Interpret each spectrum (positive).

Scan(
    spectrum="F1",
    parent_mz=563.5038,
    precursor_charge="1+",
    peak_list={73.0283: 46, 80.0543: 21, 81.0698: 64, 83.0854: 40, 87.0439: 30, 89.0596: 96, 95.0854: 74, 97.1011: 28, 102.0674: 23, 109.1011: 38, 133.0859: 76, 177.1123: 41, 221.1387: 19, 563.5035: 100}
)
Tentative composition C36H67O4+. (p = 0.51). Retention time: 10.1 min.
Assigned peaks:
- m/z 73.0283 C3H5O2+
- m/z 81.0698 C6H9+
- m/z 83.0854 C6H11+
- m/z 87.0439 C4H7O2+
- m/z 95.0854 C7H11+
- m/z 97.1011 C7H13+
- m/z 109.1011 C8H13+
- m/z 563.5035 precursor

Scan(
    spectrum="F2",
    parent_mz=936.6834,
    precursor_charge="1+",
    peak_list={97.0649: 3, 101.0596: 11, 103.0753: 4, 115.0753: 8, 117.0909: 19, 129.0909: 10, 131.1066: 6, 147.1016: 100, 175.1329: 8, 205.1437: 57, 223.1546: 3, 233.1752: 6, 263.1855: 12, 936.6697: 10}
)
Ion C46H98NO17+, likely [M+NH4]+ of C46H94O17; structure open. (p = 0.71). Retention time: 10.1 min.
Possible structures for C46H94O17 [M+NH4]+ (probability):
- CC(CO)OCC(C)OCC(C)OCC(C)OCC(C)OCC(C)OCC(C)OCC(C)OCC(C)OCC(C)OCC(C)OCC(C)OCC(C)OCC(C)OCCOCCO (in silico) (0.12)
- not listed (0.88)
Assigned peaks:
- m/z 101.0596 C5H9O2+
- m/z 115.0753 C6H11O2+
- m/z 117.0909 C6H13O2+
- m/z 129.0909 C7H13O2+
- m/z 131.1066 C7H15O2+
- m/z 147.1016 C7H15O3+
- m/z 175.1329 C9H19O3+
- m/z 205.1437 C10H21O4+
- m/z 233.1752 C12H25O4+
- m/z 263.1855 C13H27O5+

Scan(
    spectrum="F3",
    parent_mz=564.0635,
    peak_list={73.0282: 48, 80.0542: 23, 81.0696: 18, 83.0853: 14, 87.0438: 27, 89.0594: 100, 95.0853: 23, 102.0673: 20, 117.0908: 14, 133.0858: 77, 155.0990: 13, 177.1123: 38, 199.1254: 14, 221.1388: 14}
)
Small ions: 117.0908 C6H13O2+, 95.0853 C7H11+, 89.0594 C4H9O2+, 87.0438 C4H7O2+, 83.0853 C6H11+, 81.0696 C6H9+, 73.0282 C3H5O2+. Commonly read as 89.0594 (polyethylene glycol unit), though other structures fit. Retention time: 10.1 min.

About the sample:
Organism: Escherichia coli
Instrument: Orbitrap ID-X
Extract: XAD resin
Method: Orbitrap ID-X LC-MS/MS
Medium: M20
Project: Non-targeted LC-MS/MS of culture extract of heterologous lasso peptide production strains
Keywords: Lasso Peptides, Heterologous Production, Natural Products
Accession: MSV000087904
